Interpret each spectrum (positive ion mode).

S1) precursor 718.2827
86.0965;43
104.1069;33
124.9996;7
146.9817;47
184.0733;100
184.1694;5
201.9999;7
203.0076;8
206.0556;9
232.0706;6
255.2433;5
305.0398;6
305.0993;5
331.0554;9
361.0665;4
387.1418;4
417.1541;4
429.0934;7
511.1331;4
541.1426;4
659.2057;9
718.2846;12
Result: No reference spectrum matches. No formula scored well. By mass alone: 104.1069 C5H14NO+, 86.0965 C5H12N+. Commonly read as 104.1069 (choline), though other structures fit. Retention 157 s.

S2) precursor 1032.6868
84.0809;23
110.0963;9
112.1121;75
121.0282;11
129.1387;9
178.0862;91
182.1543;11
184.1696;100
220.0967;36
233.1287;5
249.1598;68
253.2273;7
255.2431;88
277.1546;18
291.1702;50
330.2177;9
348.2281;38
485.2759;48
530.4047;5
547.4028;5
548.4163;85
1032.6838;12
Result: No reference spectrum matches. No formula scored well. By mass alone: 129.1387 C7H17N2+, 112.1121 C7H14N+, 110.0963 C7H12N+, 84.0809 C5H10N+. Commonly read as 84.0809 (lysine or pipecolate immonium), though other structures fit. Retention 173 s.

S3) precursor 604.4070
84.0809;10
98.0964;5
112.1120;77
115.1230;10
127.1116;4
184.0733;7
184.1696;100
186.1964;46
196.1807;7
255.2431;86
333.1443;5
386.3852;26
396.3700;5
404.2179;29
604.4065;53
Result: C32H54N5O6+; most likely C32H53N5O6 as [M+H]+. No structure assigned. Retention 161 s.
Fragment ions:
  84.0809 = C5H10N+
  98.0964 = C6H12N+
  112.1120 = C7H14N+
  115.1230 = C6H15N2+
  127.1116 = C8H15O+
  184.1696 = C11H22NO+
  186.1964 = C10H24N3+
  196.1807 = C11H22N3+
  255.2431 = C15H31N2O+
  333.1443 = C17H21N2O5+
  386.3852 = C21H48N5O+
  396.3700 = C22H46N5O+
  404.2179 = C21H30N3O5+
  604.4065 = C32H54N5O6+ precursor

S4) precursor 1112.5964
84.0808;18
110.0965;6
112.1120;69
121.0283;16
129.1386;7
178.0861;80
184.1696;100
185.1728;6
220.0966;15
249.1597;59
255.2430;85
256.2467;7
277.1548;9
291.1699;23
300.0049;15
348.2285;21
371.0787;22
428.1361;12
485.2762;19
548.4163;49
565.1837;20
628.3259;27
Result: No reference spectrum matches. No formula scored well. By mass alone: 129.1386 C7H17N2+, 112.1120 C7H14N+, 110.0965 C7H12N+, 84.0808 C5H10N+. Commonly read as 84.0808 (lysine or pipecolate immonium), though other structures fit. Retention 186 s.

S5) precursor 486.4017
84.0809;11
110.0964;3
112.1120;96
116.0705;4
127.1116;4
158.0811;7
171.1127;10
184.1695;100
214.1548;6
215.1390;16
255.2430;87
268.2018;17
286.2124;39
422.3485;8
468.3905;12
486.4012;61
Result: Ion formula probably C25H52N5O4+. Retention 158 s.
Ranked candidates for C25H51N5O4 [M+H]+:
  CC(C)CCNC(=O)C(CCCCN)NC(=O)C(CO)NC(=O)CCCCCCCCCCN 0.43
  not listed 0.57
Fragment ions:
  84.0809 = C5H10N+
  112.1120 = C7H14N+
  158.0811 = C7H12NO3+
  171.1127 = C8H15N2O2+
  184.1695 = C11H22NO+
  214.1548 = C10H20N3O2+
  215.1390 = C10H19N2O3+
  255.2430 = C15H31N2O+
  268.2018 = C14H26N3O2+
  286.2124 = C14H28N3O3+
  422.3485 = C23H44N5O2+
  468.3905 = C25H50N5O3+
  486.4012 = C25H52N5O4+ precursor

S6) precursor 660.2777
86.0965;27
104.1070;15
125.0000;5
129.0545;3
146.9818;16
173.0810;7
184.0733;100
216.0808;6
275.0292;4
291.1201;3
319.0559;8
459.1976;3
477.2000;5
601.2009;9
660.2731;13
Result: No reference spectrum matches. No formula scored well. By mass alone: 104.1070 C5H14NO+, 86.0965 C5H12N+. Retention 156 s.

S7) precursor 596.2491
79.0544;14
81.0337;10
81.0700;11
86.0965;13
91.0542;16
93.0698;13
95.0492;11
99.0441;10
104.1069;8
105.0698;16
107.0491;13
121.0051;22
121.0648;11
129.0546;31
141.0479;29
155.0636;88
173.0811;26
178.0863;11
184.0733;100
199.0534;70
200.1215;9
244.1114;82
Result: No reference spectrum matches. No formula scored well. By mass alone: 105.0698 C8H9+, 104.1069 C5H14NO+, 93.0698 C7H9+, 91.0542 C7H7+, 86.0965 C5H12N+, 81.0700 C6H9+, 81.0337 C5H5O+, 79.0544 C6H7+. Commonly read as 91.0542 (benzyl or tropylium), though other structures fit. Retention 182 s.

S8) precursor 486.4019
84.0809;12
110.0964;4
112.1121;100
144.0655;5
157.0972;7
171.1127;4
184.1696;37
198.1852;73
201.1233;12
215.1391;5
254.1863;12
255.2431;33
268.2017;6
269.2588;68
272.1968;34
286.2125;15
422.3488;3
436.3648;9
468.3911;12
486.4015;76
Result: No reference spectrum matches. No formula scored well. Losses from the precursor: H2O to 468.3911. By mass alone: 144.0655 C6H10NO3+, 112.1121 C7H14N+, 84.0809 C5H10N+. Retention 164 s.

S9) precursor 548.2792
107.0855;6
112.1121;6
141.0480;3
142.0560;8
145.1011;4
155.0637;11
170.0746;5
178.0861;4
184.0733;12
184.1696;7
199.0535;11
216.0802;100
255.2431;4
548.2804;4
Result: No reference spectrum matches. No formula scored well. By mass alone: 112.1121 C7H14N+, 107.0855 C8H11+. Retention 173 s.

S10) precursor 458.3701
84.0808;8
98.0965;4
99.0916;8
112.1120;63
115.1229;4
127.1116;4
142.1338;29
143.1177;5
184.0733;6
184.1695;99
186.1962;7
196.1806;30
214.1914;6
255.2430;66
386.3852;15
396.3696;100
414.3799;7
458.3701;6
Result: Ion formula probably C23H48N5O4+. Retention 150 s.
Fragment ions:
  84.0808 = C5H10N+
  99.0916 = C5H11N2+
  112.1120 = C7H14N+
  142.1338 = C7H16N3+
  143.1177 = C7H15N2O+
  184.1695 = C11H22NO+
  186.1962 = C10H24N3+
  196.1806 = C11H22N3+
  214.1914 = C11H24N3O+
  255.2430 = C15H31N2O+
  386.3852 = C21H48N5O+
  396.3696 = C22H46N5O+
  414.3799 = C22H48N5O2+
  458.3701 = C23H48N5O4+ precursor

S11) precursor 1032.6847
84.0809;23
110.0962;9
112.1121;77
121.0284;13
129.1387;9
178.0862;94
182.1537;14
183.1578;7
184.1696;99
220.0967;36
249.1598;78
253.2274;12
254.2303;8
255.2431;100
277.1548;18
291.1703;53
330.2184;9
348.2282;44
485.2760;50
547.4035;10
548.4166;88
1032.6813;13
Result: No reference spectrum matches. No formula scored well. By mass alone: 129.1387 C7H17N2+, 112.1121 C7H14N+, 110.0962 C7H12N+, 84.0809 C5H10N+. Commonly read as 84.0809 (lysine or pipecolate immonium), though other structures fit. Retention 171 s.

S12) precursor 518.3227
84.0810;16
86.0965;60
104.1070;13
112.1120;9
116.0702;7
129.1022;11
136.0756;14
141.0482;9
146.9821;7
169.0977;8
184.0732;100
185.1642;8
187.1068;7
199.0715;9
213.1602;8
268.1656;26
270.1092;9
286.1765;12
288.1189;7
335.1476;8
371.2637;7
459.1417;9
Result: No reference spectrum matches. Tentative formulas, best first: C28H44N3O6+ 0.12. By mass alone: 116.0702 C5H10NO2+, 112.1120 C7H14N+, 104.1070 C5H14NO+, 86.0965 C5H12N+, 84.0810 C5H10N+. Commonly read as 84.0810 (lysine or pipecolate immonium), though other structures fit. Retention 142 s.

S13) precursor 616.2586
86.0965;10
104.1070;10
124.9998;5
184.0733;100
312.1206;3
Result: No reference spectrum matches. No formula scored well. By mass alone: 104.1070 C5H14NO+, 86.0965 C5H12N+. Retention 191 s.

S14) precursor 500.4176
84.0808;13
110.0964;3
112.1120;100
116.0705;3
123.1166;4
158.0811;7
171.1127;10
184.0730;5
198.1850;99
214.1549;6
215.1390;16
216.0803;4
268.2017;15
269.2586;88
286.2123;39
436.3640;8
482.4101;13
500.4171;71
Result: Ion formula probably C26H54N5O4+. This ion alone may not settle the call. Retention 168 s.
Fragment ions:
  84.0808 = C5H10N+
  112.1120 = C7H14N+
  158.0811 = C7H12NO3+
  171.1127 = C8H15N2O2+
  198.1850 = C12H24NO+
  214.1549 = C10H20N3O2+
  215.1390 = C10H19N2O3+
  268.2017 = C14H26N3O2+
  269.2586 = C16H33N2O+
  286.2123 = C14H28N3O3+
  436.3640 = C24H46N5O2+
  500.4171 = C26H54N5O4+ precursor

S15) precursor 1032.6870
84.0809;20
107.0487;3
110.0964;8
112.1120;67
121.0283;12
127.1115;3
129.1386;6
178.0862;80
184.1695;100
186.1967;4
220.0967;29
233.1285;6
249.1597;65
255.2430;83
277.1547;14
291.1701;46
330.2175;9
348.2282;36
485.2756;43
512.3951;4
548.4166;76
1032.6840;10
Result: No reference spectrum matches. No formula scored well. By mass alone: 129.1386 C7H17N2+, 112.1120 C7H14N+, 110.0964 C7H12N+, 84.0809 C5H10N+. Commonly read as 84.0809 (lysine or pipecolate immonium), though other structures fit. Retention 188 s.

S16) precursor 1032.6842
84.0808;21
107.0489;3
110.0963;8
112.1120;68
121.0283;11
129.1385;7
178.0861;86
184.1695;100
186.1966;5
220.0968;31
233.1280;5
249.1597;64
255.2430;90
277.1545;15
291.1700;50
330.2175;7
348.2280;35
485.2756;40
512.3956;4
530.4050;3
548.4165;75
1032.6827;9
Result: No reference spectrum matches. No formula scored well. By mass alone: 129.1385 C7H17N2+, 112.1120 C7H14N+, 110.0963 C7H12N+, 84.0808 C5H10N+. Commonly read as 84.0808 (lysine or pipecolate immonium), though other structures fit. Retention 184 s.

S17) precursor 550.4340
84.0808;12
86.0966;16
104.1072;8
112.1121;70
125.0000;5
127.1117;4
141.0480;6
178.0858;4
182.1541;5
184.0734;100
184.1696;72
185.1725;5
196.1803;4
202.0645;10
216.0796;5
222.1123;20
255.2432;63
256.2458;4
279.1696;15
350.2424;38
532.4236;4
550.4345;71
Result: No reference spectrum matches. No formula scored well. By mass alone: 112.1121 C7H14N+, 104.1072 C5H14NO+, 86.0966 C5H12N+, 84.0808 C5H10N+. Retention 164 s.

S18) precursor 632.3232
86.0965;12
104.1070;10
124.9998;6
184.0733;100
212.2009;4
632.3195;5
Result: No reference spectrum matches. No formula scored well. By mass alone: 104.1070 C5H14NO+, 86.0965 C5H12N+. Retention 190 s.

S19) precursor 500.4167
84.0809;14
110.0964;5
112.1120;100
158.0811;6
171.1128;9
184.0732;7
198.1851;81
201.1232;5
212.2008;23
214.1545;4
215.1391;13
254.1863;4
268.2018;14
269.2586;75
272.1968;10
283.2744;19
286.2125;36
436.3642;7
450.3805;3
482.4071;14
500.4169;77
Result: Ion formula probably C26H54N5O4+. This ion alone may not settle the call. Retention 174 s.
Fragment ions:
  84.0809 = C5H10N+
  110.0964 = C7H12N+
  112.1120 = C7H14N+
  158.0811 = C7H12NO3+
  171.1128 = C8H15N2O2+
  198.1851 = C12H24NO+
  201.1232 = C9H17N2O3+
  212.2008 = C13H26NO+
  214.1545 = C10H20N3O2+
  215.1391 = C10H19N2O3+
  268.2018 = C14H26N3O2+
  269.2586 = C16H33N2O+
  272.1968 = C13H26N3O3+
  283.2744 = C17H35N2O+
  286.2125 = C14H28N3O3+
  436.3642 = C24H46N5O2+
  482.4071 = C26H52N5O3+
  500.4169 = C26H54N5O4+ precursor

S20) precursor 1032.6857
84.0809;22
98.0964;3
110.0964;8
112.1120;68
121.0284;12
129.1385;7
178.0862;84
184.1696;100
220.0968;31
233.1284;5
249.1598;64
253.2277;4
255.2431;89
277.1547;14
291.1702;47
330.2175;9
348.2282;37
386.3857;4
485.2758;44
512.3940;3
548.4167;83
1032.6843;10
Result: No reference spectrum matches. No formula scored well. By mass alone: 129.1385 C7H17N2+, 112.1120 C7H14N+, 110.0964 C7H12N+, 84.0809 C5H10N+. Commonly read as 84.0809 (lysine or pipecolate immonium), though other structures fit. Retention 179 s.

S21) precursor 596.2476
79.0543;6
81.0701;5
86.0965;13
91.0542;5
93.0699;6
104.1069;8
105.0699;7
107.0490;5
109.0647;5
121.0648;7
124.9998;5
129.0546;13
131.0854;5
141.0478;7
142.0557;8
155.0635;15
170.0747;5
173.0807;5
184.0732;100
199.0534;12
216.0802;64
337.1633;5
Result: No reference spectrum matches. No formula scored well. By mass alone: 105.0699 C8H9+, 104.1069 C5H14NO+, 93.0699 C7H9+, 91.0542 C7H7+, 86.0965 C5H12N+, 79.0543 C6H7+. Retention 168 s.

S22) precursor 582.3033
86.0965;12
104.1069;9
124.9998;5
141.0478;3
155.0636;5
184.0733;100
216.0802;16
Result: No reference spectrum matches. No formula scored well. By mass alone: 104.1069 C5H14NO+, 86.0965 C5H12N+. Retention 159 s.

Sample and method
Organism: Tunicata
Acquired on: 6545 Q-TOF LC/MS
Preparation in this study: Tunicate extracts, some SPE fractions, analysed on an Agilent 6545 Q-TOF LC/MS.
Method: Agilent 6545 Q-TOF LC/MS
Material: tunicate
Dataset: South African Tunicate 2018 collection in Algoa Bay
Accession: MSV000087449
